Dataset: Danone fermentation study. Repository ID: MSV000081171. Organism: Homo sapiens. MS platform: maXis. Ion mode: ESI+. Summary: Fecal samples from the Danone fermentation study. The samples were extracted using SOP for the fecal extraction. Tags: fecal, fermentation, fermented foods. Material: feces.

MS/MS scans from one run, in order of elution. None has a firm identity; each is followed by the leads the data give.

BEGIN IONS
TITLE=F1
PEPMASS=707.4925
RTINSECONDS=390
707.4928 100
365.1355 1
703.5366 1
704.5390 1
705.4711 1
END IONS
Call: Ion formula probably C35H72NaO12+. This ion alone may not settle the call.

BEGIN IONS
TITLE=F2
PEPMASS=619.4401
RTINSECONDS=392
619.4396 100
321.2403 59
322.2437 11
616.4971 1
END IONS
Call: Likely formula C31H64O10 ([M+Na]+, ion C31H64NaO10+). Likely class: Organooxygen compounds. This ion alone may not settle the call.

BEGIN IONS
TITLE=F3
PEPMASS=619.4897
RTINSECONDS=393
321.2404 100 C18H34NaO3+
322.2432 19
END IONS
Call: Ion formula probably C36H68NaO6+.
